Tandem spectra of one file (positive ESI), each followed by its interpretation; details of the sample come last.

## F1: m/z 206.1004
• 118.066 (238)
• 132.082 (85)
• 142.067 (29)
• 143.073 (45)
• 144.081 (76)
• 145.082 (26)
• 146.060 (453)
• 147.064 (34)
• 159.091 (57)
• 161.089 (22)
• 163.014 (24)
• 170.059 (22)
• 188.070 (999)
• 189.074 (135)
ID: Likely Tryptophan, NC(Cc1c[nH]c2ccccc12)C(=O)O (C11H12N2O2, [M+H]+). Likely class: Indoles and derivatives. The selected precursor is its M+1 isotope peak. Estimated probability 0.79. Retention 99 s.

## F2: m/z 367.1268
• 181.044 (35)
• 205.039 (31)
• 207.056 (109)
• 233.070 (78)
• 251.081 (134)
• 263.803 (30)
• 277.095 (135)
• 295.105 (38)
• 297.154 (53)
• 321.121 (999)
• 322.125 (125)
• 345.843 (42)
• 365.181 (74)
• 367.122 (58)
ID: Ion C18H18F3N2O3+, likely [M+H]+ of C18H17F3N2O3; structure open. This scan alone may not settle the call. Estimated probability 0.80. Retention 132 s.
Possible structures for C18H17F3N2O3 [M+H]+ (probability): Ridogrel, O=C(O)CCCCON=C(c1cccnc1)c1cccc(C(F)(F)F)c1 0.25; something else 0.75
Fragment ions: m/z 207.056 C10H8FN2O2+; m/z 233.070 C15H9N2O+; m/z 251.081 C15H11N2O2+; m/z 277.095 C15H12F3N2+; m/z 321.121 C17H16F3N2O+; m/z 367.122 precursor

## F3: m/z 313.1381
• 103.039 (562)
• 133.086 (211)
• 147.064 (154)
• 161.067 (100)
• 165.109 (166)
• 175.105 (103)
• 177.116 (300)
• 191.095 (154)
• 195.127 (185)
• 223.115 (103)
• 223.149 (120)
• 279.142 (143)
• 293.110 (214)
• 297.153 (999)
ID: Ion formula probably C14H21N2O6+. This scan alone may not settle the call. Retention 131 s.

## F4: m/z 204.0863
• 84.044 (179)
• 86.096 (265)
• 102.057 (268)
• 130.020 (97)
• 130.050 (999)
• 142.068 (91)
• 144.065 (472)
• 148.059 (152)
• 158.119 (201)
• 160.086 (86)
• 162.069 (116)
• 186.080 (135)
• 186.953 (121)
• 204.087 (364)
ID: [M+H]+ of C8H13NO5; a weak lead is 2-(propanoylamino)pentanedioic acid, CCC(=O)NC(CCC(=O)O)C(=O)O or something close to it. Likely class: Carboxylic acids and derivatives. This scan alone may not settle the call. Estimated probability 0.55. Retention 34 s.
Possible structures for C8H13NO5 [M+H]+ (probability): 2-(propanoylamino)pentanedioic acid, CCC(=O)NC(CCC(=O)O)C(=O)O 0.38; something else 0.62
Fragment ions: m/z 84.044 C4H6NO+; m/z 86.096 C5H12N+; m/z 130.050 C5H8NO3+; m/z 144.065 C6H10NO3+; m/z 148.059 C5H10NO4+; m/z 204.087 precursor

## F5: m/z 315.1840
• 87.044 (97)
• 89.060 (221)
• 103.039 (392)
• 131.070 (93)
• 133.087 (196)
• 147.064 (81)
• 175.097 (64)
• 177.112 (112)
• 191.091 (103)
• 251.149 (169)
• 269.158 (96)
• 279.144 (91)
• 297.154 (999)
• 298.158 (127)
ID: Probably not a sample metabolite as such: magnesium adduct ion, MgC15H31O3S+. Estimated probability 0.50. Retention 134 s.

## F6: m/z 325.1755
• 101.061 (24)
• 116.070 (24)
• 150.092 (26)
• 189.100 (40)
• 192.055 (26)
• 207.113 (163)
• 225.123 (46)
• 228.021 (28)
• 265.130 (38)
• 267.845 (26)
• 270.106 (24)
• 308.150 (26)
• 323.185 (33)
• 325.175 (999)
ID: Ion formula probably C16H25N2O5+. Retention 136 s.

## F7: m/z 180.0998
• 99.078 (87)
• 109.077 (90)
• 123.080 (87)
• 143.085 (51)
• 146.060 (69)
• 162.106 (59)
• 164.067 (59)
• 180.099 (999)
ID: Ion formula probably C8H15NNaO2+. This scan alone may not settle the call. Retention 139 s.

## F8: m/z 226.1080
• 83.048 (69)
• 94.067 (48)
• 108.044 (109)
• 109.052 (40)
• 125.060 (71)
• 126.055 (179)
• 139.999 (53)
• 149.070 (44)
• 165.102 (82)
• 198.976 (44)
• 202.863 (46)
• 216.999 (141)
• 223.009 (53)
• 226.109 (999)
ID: The ion is C11H16NO4+. This scan alone may not settle the call. Retention 31 s.

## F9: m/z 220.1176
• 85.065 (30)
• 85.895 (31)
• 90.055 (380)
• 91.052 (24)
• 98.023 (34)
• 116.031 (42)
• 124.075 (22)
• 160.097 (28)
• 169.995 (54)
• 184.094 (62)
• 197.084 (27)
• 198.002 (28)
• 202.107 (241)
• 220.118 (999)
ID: Likely pantothenic acid, CC(C)(CO)C(O)C(=O)NCCC(=O)O (C9H17NO5, [M+H]+). Likely class: Organooxygen compounds. This scan alone may not settle the call. Estimated probability 0.86. Retention 60 s.
Possible structures for C9H17NO5 [M+H]+ (probability): pantothenic acid, CC(C)(CO)C(O)C(=O)NCCC(=O)O 0.86; something else 0.14
Fragment ions: m/z 85.065 C5H9O+; m/z 90.055 C3H8NO2+; m/z 124.075 C7H10NO+; m/z 160.097 C7H14NO3+; m/z 202.107 C9H16NO4+; m/z 220.118 precursor

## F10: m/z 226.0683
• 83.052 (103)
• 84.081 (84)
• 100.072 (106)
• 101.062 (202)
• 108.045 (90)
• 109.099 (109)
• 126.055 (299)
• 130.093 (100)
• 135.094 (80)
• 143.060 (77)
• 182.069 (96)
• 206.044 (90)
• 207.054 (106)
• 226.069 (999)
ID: The ion is C8H13NNaO5+. Another ion of the same compound would help confirm this. Retention 35 s.

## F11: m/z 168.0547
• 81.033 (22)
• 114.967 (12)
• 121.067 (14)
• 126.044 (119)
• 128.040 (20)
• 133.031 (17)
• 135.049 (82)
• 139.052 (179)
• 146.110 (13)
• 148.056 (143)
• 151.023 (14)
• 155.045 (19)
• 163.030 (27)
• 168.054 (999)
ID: Precursor loses C2H2O to 126.044. Fragments with one fitting formula: 155.045 C6H7N2O3+. Retention 134 s.

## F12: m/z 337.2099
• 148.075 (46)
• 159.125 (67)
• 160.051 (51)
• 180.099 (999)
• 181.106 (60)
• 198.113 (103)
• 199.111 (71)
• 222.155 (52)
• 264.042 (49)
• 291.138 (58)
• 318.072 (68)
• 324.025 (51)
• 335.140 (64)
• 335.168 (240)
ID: Ion formula probably C16H30N2NaO4+. This scan alone may not settle the call. Estimated probability 0.82. Retention 139 s.
Fragment ions: m/z 148.075 C9H10NO+; m/z 180.099 C8H15NNaO2+; m/z 199.111 C14H15O+

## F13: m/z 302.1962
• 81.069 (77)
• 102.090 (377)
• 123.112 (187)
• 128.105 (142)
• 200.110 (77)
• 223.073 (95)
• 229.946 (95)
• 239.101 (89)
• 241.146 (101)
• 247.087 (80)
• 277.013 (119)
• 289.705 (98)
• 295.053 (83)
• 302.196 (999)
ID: The ion is C15H28NO5+. This scan alone may not settle the call. Retention 106 s.

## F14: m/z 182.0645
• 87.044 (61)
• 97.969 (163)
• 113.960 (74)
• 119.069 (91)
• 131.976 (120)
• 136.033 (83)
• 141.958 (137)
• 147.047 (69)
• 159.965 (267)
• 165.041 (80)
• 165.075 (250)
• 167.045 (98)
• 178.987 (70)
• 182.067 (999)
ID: Unknown. Retention 35 s.

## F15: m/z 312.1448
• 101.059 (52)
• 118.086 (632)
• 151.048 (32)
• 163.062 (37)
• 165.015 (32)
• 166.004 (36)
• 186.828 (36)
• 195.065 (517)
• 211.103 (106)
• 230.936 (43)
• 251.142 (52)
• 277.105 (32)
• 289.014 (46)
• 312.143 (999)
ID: Ion formula probably C15H22NO6+. This scan alone may not settle the call. Estimated probability 0.81. Retention 118 s.
Fragment ions: m/z 101.059 C5H9O2+; m/z 118.086 C5H12NO2+; m/z 195.065 C10H11O4+; m/z 312.143 precursor

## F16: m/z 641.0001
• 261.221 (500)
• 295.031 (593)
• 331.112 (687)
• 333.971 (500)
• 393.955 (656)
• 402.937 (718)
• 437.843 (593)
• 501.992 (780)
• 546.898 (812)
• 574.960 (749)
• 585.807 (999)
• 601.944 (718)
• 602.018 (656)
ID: Reads as inorganic or metal-containing ion. Estimated probability 0.65. Retention 85 s.

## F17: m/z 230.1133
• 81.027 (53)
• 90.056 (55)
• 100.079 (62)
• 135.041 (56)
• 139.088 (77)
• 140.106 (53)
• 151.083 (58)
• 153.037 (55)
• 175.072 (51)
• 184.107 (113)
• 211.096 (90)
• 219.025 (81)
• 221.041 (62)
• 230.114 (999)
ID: Ion formula probably C9H16N3O4+. This spectrum alone may not be enough to confirm it. Retention 31 s.

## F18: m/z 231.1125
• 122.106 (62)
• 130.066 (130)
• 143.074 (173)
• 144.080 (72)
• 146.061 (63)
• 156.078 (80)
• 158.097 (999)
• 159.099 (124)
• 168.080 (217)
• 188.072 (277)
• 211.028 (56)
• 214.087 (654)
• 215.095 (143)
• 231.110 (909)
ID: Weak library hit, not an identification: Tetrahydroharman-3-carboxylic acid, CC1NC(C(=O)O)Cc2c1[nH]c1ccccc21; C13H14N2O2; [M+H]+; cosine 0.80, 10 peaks. Tentative formulas, best first: C13H15N2O2+ (34% of fragment height). If right, neutral C13H14N2O2, [M+H]+. Under C13H15N2O2+: assigned ions: 214.087 C13H12NO2+, 168.080 C12H10N+, 158.097 C11H12N+, 146.061 C9H8NO+. Precursor loses NH3 to 214.087. Retention 136 s.

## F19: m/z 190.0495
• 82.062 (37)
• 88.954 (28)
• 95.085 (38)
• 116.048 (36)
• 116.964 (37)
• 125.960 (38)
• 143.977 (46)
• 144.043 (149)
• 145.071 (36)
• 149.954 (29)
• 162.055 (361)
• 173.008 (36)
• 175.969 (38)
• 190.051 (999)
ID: The ion is C10H8NO3+. This scan alone may not settle the call. Retention 119 s.

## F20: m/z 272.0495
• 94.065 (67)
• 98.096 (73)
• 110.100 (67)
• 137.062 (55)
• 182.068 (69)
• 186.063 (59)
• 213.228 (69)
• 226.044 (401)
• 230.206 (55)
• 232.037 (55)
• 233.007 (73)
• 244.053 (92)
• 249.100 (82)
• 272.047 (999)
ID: Precursor loses CH2O2 to 226.044. Retention 136 s.

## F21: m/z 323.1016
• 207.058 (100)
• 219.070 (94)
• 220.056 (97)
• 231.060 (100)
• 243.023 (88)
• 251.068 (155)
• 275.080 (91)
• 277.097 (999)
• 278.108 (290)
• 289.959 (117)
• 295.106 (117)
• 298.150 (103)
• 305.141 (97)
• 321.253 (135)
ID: Ion C18H15N2O4+, likely [M+H]+ of C18H14N2O4; structure open. This scan alone may not settle the call. Estimated probability 0.72. Retention 114 s.
Fragment ions: m/z 275.080 C17H11N2O2+; m/z 277.097 C17H13N2O2+

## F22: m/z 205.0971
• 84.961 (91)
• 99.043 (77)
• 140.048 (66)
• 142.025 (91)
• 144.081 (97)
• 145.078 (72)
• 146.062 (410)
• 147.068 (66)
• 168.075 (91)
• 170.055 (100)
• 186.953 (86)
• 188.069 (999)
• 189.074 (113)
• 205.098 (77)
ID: The ion is C11H13N2O2+. This scan alone may not settle the call. Retention 106 s.

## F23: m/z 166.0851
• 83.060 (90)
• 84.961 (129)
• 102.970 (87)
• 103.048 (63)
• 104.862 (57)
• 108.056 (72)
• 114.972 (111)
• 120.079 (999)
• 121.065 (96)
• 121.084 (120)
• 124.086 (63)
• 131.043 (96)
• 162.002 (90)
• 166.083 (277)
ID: Precursor loses CH2O2 to 120.079. Fragments with one fitting formula: 121.065 C8H9O+, 108.056 C5H6N3+. Retention 41 s.

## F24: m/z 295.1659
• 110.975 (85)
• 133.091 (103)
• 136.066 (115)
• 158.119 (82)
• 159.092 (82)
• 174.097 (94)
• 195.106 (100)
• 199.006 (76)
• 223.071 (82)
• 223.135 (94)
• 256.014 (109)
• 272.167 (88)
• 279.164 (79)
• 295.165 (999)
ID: The ion is C15H23N2O4+. This scan alone may not settle the call. Retention 137 s.

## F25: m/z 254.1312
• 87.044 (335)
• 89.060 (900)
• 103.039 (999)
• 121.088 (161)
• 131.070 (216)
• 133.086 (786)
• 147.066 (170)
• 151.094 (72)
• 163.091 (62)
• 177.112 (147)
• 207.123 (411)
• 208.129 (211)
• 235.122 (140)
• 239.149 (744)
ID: No confident match or formula. Retention 118 s.

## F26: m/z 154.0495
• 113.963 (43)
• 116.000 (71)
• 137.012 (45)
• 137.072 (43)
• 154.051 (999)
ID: Ion formula probably C7H8NO3+. This scan alone may not settle the call. Retention 53 s.

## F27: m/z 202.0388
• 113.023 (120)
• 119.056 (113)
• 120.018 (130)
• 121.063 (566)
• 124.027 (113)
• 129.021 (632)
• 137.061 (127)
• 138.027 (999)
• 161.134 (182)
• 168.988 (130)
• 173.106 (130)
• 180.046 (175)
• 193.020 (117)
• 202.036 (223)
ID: Unknown. Retention 93 s.

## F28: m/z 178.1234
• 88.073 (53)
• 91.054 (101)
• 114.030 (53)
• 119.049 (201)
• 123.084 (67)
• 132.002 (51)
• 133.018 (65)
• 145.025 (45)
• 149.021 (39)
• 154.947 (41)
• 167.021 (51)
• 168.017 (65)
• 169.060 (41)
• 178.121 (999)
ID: The ion is C11H16NO+. This scan alone may not settle the call. Retention 121 s.

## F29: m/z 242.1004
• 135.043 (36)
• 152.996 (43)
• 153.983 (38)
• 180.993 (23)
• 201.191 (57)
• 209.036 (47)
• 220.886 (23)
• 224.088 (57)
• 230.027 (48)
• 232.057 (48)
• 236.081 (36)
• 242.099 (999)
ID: The ion is C9H17NNaO5+. Another ion of the same compound would help confirm this. Retention 58 s.

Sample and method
Species: Homo sapiens
MS platform: maXis impact HD
Preparation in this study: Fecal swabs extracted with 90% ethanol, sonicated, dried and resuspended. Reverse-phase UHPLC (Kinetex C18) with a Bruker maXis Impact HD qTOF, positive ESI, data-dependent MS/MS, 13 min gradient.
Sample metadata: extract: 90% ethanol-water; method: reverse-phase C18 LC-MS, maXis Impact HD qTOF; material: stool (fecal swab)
Dataset: American Gut Phase 1 - Metabolomics
